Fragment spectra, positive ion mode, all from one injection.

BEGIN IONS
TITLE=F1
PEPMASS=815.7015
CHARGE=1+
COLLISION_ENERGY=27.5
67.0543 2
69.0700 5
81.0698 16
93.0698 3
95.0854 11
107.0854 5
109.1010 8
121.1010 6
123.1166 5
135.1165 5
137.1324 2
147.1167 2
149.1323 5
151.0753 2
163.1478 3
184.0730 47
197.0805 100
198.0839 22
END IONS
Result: Tentative composition C47H96N2O6P+. RT = 22.4 min

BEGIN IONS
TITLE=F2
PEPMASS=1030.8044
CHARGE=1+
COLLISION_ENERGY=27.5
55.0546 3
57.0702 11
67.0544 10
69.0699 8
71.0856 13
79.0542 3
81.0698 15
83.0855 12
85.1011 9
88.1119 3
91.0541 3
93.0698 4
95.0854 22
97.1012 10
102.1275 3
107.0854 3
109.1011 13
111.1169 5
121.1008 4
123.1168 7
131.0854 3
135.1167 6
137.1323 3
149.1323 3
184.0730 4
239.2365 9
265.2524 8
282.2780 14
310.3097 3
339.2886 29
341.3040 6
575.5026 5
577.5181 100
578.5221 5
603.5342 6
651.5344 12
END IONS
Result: Small ions: 135.1167 C10H15+, 123.1168 C9H15+, 111.1169 C8H15+, 109.1011 C8H13+, 97.1012 C7H13+, 95.0854 C7H11+, 85.1011 C6H13+, 83.0855 C6H11+, 81.0698 C6H9+, 71.0856 C5H11+, 69.0699 C5H9+, 67.0544 C5H7+, 57.0702 C4H9+. Formula: undetermined. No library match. RT = 22.4 min

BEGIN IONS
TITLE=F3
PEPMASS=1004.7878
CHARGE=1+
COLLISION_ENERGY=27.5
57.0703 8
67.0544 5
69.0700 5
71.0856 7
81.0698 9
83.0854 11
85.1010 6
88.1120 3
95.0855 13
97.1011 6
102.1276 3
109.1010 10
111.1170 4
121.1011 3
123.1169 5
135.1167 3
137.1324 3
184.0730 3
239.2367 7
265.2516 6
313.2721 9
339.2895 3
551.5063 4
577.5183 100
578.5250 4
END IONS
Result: Small ions: 123.1169 C9H15+, 109.1010 C8H13+, 97.1011 C7H13+, 95.0855 C7H11+, 85.1010 C6H13+, 83.0854 C6H11+, 81.0698 C6H9+, 71.0856 C5H11+, 69.0700 C5H9+, 57.0703 C4H9+. Formula: undetermined. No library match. RT = 22.4 min

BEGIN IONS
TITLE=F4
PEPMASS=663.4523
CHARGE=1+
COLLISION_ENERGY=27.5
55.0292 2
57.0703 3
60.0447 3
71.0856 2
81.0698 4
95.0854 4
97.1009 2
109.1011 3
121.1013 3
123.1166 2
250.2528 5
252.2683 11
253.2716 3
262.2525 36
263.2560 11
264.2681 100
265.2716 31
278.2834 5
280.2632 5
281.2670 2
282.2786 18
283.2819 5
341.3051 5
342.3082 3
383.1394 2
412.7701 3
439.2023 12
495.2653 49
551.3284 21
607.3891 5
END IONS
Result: Tentative composition C42H64O4P+. This scan alone may not settle the call. Much of the strong signal is not assigned to this ion. The spectrum may be mixed. RT = 22.4 min

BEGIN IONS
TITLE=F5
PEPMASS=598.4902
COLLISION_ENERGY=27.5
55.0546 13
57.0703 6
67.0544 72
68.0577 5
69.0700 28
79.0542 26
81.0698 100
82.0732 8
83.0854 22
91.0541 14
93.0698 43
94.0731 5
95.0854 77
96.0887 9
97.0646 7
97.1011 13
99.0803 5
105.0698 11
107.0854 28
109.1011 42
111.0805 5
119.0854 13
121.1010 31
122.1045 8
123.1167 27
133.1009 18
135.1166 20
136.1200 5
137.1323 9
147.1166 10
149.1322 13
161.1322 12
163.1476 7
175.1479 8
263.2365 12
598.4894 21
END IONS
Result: Tentative composition C39H65O4+. RT = 22.5 min

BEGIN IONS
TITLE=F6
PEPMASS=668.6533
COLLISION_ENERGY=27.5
56.0498 4
57.0702 11 C4H9+
60.0447 100 C2H6NO+
67.0543 5 C5H7+
69.0701 5 C5H9+
71.0855 10 C5H11+
74.0600 4
81.0698 10 C6H9+
83.0855 8 C6H11+
85.1010 7 C6H13+
95.0854 15 C7H11+
97.1009 10 C7H13+
102.1276 5 C6H16N+
109.1009 9 C8H13+
111.1169 5 C8H15+
121.1011 5 C9H13+
123.1167 5 C9H15+
137.1324 4 C10H17+
252.2678 6 C17H34N+
264.2679 61 C18H34N+
265.2510 18
270.2791 3
282.2785 79 C18H36NO+
300.2892 67 C18H38NO2+
318.2996 29 C18H40NO3+
339.2869 3
340.2914 5
341.2977 4
368.3237 4
368.3885 21 C24H50NO+
369.2970 4
395.3143 8
632.6347 17 C42H82NO2+ loss of 2 H2O
633.5734 6
650.6436 82 C42H84NO3+ loss of H2O
668.6520 3 C42H86NO4+ (precursor)
END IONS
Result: Probably Cer 42:0;O3, C42H85NO4, as [M+H]+. Confidence 0.71. RT = 22.5 min

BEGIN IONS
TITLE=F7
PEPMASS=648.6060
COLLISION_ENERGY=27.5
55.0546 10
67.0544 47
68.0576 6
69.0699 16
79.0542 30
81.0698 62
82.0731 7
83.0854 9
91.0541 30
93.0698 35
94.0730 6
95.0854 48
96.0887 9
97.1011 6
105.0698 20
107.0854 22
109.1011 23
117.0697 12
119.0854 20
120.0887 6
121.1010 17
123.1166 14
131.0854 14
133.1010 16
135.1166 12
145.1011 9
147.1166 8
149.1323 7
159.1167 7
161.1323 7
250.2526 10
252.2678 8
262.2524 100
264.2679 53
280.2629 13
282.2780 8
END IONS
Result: Tentative formulas, best first: C45H78NO+, score 0.92. If right, neutral C45H74O, [M+NH4]+. Assuming C45H78NO+: peaks explained: 282.2780 C18H36NO+, 280.2629 C18H34NO+, 264.2679 C18H34N+, 262.2524 C18H32N+, 252.2678 C17H34N+, 250.2526 C17H32N+, 161.1323 C12H17+, 159.1167 C12H15+, 149.1323 C11H17+, 147.1166 C11H15+, 145.1011 C11H13+, 135.1166 C10H15+, 133.1010 C10H13+, 131.0854 C10H11+, 123.1166 C9H15+, 121.1010 C9H13+, 119.0854 C9H11+, 117.0697 C9H9+, 109.1011 C8H13+, 107.0854 C8H11+, 105.0698 C8H9+, 97.1011 C7H13+, 95.0854 C7H11+, 93.0698 C7H9+, 91.0541 C7H7+, 83.0854 C6H11+, 81.0698 C6H9+, 79.0542 C6H7+, 69.0699 C5H9+, 67.0544 C5H7+, 55.0546 C4H7+. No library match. The spectrum may be mixed. RT = 22.5 min

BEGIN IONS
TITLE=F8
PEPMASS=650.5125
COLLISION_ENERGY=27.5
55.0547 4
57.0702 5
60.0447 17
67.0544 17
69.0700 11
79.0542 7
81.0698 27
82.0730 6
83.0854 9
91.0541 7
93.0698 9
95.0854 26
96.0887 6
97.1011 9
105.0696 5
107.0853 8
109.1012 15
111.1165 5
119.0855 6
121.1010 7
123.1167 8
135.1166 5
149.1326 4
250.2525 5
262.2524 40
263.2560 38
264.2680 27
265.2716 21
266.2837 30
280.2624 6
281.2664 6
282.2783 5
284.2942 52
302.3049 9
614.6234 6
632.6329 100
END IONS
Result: Small ions: 123.1167 C9H15+, 121.1010 C9H13+, 119.0855 C9H11+, 109.1012 C8H13+, 107.0853 C8H11+, 97.1011 C7H13+, 95.0854 C7H11+, 93.0698 C7H9+, 91.0541 C7H7+, 83.0854 C6H11+, 81.0698 C6H9+, 79.0542 C6H7+, 69.0700 C5H9+, 67.0544 C5H7+, 60.0447 C2H6NO+. Formula: undetermined. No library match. The spectrum may be mixed. RT = 22.5 min

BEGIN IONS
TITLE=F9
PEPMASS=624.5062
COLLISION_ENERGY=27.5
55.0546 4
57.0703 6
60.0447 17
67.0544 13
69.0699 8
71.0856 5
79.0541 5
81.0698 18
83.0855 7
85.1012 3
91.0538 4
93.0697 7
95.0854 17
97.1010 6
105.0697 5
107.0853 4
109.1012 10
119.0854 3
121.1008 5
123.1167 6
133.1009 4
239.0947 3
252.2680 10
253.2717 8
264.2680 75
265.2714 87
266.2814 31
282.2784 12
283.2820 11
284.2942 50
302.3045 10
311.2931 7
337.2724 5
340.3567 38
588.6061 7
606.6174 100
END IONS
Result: Small ions: 123.1167 C9H15+, 121.1008 C9H13+, 109.1012 C8H13+, 97.1010 C7H13+, 95.0854 C7H11+, 93.0697 C7H9+, 83.0855 C6H11+, 81.0698 C6H9+, 71.0856 C5H11+, 69.0699 C5H9+, 67.0544 C5H7+, 60.0447 C2H6NO+, 57.0703 C4H9+. Formula: undetermined. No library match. The spectrum may be mixed. RT = 22.5 min

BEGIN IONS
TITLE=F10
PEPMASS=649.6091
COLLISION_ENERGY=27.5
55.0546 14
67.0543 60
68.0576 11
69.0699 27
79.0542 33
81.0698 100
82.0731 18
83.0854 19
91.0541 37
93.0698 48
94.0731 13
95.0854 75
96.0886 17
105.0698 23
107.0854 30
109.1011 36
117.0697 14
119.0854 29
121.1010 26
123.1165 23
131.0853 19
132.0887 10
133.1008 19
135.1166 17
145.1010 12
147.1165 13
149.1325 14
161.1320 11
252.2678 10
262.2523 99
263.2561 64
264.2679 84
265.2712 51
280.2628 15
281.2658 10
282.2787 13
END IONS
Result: Small ions: 161.1320 C12H17+, 149.1325 C11H17+, 147.1165 C11H15+, 145.1010 C11H13+, 135.1166 C10H15+, 133.1008 C10H13+, 131.0853 C10H11+, 123.1165 C9H15+, 121.1010 C9H13+, 119.0854 C9H11+, 117.0697 C9H9+, 109.1011 C8H13+, 107.0854 C8H11+, 105.0698 C8H9+, 95.0854 C7H11+, 93.0698 C7H9+, 91.0541 C7H7+, 83.0854 C6H11+, 81.0698 C6H9+, 79.0542 C6H7+, 69.0699 C5H9+, 67.0543 C5H7+, 55.0546 C4H7+. Formula: undetermined. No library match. The spectrum may be mixed. RT = 22.5 min

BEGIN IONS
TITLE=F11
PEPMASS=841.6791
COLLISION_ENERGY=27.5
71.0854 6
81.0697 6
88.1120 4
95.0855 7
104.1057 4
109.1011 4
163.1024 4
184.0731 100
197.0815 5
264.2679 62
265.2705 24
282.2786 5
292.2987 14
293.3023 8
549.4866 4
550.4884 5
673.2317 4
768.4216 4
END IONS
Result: Small ions: 95.0855 C7H11+, 81.0697 C6H9+, 71.0854 C5H11+. Formula: undetermined. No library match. RT = 22.5 min

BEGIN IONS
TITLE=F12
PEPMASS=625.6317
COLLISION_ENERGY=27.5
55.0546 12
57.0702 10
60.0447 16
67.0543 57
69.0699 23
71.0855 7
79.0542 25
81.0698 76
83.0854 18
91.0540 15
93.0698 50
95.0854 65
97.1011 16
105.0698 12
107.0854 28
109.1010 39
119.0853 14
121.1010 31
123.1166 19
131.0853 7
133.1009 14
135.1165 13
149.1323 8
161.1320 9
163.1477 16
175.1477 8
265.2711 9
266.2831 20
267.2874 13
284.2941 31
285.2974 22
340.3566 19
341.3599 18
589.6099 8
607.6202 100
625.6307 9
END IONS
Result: Composition C40H82NO3+; not identified further. What was isolated is the M+1 isotope of that ion. Confidence 0.97. The spectrum may be mixed. RT = 22.5 min

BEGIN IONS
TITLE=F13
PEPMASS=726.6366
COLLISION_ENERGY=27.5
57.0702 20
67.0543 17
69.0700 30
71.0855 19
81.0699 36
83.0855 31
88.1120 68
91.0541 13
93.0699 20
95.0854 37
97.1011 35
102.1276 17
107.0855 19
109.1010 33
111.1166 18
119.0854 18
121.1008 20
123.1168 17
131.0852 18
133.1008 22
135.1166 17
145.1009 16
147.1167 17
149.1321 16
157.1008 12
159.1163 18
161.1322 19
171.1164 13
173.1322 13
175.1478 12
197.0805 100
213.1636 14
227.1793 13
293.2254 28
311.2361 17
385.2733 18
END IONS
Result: Tentative formulas, best first: C47H84NO4+, score 0.60. Assuming C47H84NO4+: fragments: 385.2733 C25H37O3+, 311.2361 C22H31O+, 293.2254 C22H29+, 227.1793 C17H23+, 213.1636 C16H21+, 197.0805 C10H13O4+, 175.1478 C13H19+, 173.1322 C13H17+, 171.1164 C13H15+, 161.1322 C12H17+, 159.1163 C12H15+, 157.1008 C12H13+, 149.1321 C11H17+, 147.1167 C11H15+, 145.1009 C11H13+, 135.1166 C10H15+, 133.1008 C10H13+, 131.0852 C10H11+, 123.1168 C9H15+, 121.1008 C9H13+, 119.0854 C9H11+, 111.1166 C8H15+, 109.1010 C8H13+, 107.0855 C8H11+, 97.1011 C7H13+, 95.0854 C7H11+, 93.0699 C7H9+, 91.0541 C7H7+, 83.0855 C6H11+, 81.0699 C6H9+, 71.0855 C5H11+, 69.0700 C5H9+, 67.0543 C5H7+, 57.0702 C4H9+. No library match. RT = 22.5 min

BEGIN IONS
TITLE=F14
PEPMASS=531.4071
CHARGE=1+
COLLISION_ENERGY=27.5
57.0702 27 C4H9+
69.0700 5 C5H9+
71.0856 24 C5H11+
73.0284 23 C3H5O2+
77.0055 3
83.0853 5 C6H11+
85.1011 19 C6H13+
97.1011 10 C7H13+
99.1167 3
105.0004 100 C3H5O2S+
111.1166 7 C8H15+
113.1323 2
123.0108 11 C3H7O3S+
345.2102 3
END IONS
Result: [M+H]+ of C30H58O5S; probably CCCCCCCCCCCCOC(=O)CCSCCC(=O)OCCCCCCC(O)CCCCC or a near isomer. Class: Carboxylic acids and derivatives. Confidence 0.86. RT = 22.5 min.
Candidates for C30H58O5S [M+H]+, with the chance of each: Didodecyl 3,3'-sulphinylbispropionate, CCCCCCCCCCCCOC(=O)CC[S+]([O-])CCC(=O)OCCCCCCCCCCCC: 0.30; CCCCCCCCCCCCOC(=O)CCSCCC(=O)OCCCCCCC(O)CCCCC: 0.05; CCCCCCCCCCCCOC(=O)CCSCC(O)C(=O)OCCCCCCCCCCCC: 0.04; CC(C)CCCCCCCCCOC(=O)CC[S+]([O-])CCC(=O)OCCCCCCCCCC(C)C (in silico): 0.03; CCCCCCCCCCCCOC(=O)CCSCCC(=O)OCCCCCCCCCCCCO (in silico): 0.03; none of these: 0.55

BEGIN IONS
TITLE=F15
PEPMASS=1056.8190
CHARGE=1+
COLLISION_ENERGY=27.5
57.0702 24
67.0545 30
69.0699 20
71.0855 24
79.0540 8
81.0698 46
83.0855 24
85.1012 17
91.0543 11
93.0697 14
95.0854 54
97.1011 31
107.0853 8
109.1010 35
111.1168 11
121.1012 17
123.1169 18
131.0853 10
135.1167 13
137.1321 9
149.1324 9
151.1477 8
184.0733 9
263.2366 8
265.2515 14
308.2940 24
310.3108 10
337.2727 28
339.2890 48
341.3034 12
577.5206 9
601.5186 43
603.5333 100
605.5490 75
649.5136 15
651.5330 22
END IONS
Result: Small ions: 151.1477 C11H19+, 149.1324 C11H17+, 137.1321 C10H17+, 135.1167 C10H15+, 131.0853 C10H11+, 123.1169 C9H15+, 121.1012 C9H13+, 111.1168 C8H15+, 109.1010 C8H13+, 107.0853 C8H11+, 97.1011 C7H13+, 95.0854 C7H11+, 93.0697 C7H9+, 91.0543 C7H7+, 85.1012 C6H13+, 83.0855 C6H11+, 81.0698 C6H9+, 79.0540 C6H7+, 71.0855 C5H11+, 69.0699 C5H9+, 67.0545 C5H7+, 57.0702 C4H9+. Formula: undetermined. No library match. RT = 22.5 min

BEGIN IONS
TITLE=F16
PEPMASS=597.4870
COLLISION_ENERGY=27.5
55.0546 14 C4H7+
57.0702 6 C4H9+
67.0543 66 C5H7+
69.0700 27 C5H9+
79.0542 34 C6H7+
81.0698 100 C6H9+
83.0491 5 C5H7O+
83.0854 25 C6H11+
91.0541 16 C7H7+
93.0698 62 C7H9+
95.0854 91 C7H11+
97.0647 7 C6H9O+
97.1011 13 C7H13+
105.0698 17 C8H9+
107.0854 42 C8H11+
109.1011 45 C8H13+
111.0804 5 C7H11O+
119.0854 21 C9H11+
121.1010 56 C9H13+
123.1166 25 C9H15+
131.0858 9 C10H11+
133.1010 20 C10H13+
135.1165 32 C10H15+
137.1324 9 C10H17+
145.1006 6 C11H13+
147.1166 14 C11H15+
149.1323 15 C11H17+
159.1162 7 C12H15+
161.1321 12 C12H17+
163.1482 11 C12H19+
173.1321 5 C13H17+
175.1480 11 C13H19+
261.2205 5 C18H29O+
263.2361 8 C18H31O+
311.2574 5 C19H35O3+
597.4871 39 C39H65O4+ (precursor)
END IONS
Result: Tentative composition C39H65O4+. RT = 22.5 min

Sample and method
Mass spectrometer: Thermo Q Exactive Orbitrap
Study design: Heart lipidomics of wild type and CHCHD10 S55L heterozygous knock-in mice fed a control or high fat diet from in utero until 75 days. The study tests how high fat diet alters the heart lipid profile in mutant versus wild type mice.
Sample: method: positive mode; run type: pooled QC; material: Heart; chromatography: Reversed phase; Imtakt Cadenza CD-C18 (150 x 2.1mm, 3um); genotype: WT
Study: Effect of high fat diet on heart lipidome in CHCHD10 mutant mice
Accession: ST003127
